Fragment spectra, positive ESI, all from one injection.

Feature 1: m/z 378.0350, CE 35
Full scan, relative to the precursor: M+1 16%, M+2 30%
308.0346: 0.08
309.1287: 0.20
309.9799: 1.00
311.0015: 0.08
Reads as inorganic or metal-containing ion. A better scan would help confirm this. tR 2607 s.

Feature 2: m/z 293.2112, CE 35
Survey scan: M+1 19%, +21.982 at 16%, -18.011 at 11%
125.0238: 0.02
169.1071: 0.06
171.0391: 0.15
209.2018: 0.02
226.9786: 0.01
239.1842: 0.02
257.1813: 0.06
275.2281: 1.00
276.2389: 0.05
Tentative composition C18H29O3+. A better scan would help confirm this. Much of the strong signal is not assigned to this ion. tR 2611 s.

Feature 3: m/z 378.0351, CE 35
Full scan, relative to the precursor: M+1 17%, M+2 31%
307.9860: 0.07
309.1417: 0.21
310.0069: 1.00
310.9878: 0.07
Reads as inorganic or metal-containing ion. A better scan would help confirm this. tR 2610 s.

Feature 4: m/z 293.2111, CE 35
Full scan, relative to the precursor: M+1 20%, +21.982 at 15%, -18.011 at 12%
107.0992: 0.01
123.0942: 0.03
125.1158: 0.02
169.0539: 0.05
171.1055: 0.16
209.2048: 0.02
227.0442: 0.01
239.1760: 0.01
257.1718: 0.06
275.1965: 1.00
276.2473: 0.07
Tentative composition C18H29O3+. A better scan would help confirm this. tR 2609 s.

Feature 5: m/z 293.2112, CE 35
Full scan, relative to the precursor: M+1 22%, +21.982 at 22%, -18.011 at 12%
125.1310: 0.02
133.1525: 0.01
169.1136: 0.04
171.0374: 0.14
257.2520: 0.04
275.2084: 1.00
Tentative composition C18H29O3+. A better scan would help confirm this. Much of the strong signal is not assigned to this ion. tR 2608 s.

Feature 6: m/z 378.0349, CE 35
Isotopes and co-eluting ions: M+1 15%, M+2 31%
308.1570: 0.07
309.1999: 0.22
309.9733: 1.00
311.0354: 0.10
Reads as inorganic or metal-containing ion. A better scan would help confirm this. tR 2608 s.

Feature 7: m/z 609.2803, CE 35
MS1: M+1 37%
195.0850: 0.13 <C7H15O6+>
196.0720: 0.05
236.1642: 0.06 <C14H22NO2+>
365.3743: 0.08
366.2642: 0.10
368.2664: 0.06
369.2762: 0.09
397.2295: 0.50
398.2124: 1.00 <C27H28NO2+>
436.2186: 0.08
437.2469: 0.09
448.2162: 0.56
449.1904: 0.91 <C22H29N2O8+>
578.2434: 0.31 <C32H36NO9+>
[M+H]+ of C33H40N2O9; best candidate, uncertain: Reserpine, COC(=O)C1C2CC3c4[nH]c5cc(OC)ccc5c4CCN3CC2CC(OC(=O)c2cc(OC)c(OC)c(OC)c2)C1OC. A better scan would help confirm this. tR 2606 s.
Ranked candidates for C33H40N2O9 [M+H]+: Reserpine, COC(=O)C1C2CC3c4[nH]c5cc(OC)ccc5c4CCN3CC2CC(OC(=O)c2cc(OC)c(OC)c(OC)c2)C1OC: 0.58 | Methoserpidine, COC(=O)C1C2CC3c4[nH]c5ccc(OC)cc5c4CCN3CC2CC(OC(=O)c2cc(OC)c(OC)c(OC)c2)C1OC: 0.18 | none of these: 0.24

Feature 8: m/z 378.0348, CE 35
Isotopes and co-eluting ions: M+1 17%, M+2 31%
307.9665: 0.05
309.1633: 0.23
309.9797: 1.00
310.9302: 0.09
Reads as inorganic or metal-containing ion. tR 2614 s.

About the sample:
Listed for the study as a whole: Jatropha curcas, blank sample
Mass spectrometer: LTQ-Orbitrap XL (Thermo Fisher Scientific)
Sample metadata: organism: Jatropha curcas; dev stage: stage 3; isolate: KDRI2022_SE15_JC0003; tissue: fruit
Data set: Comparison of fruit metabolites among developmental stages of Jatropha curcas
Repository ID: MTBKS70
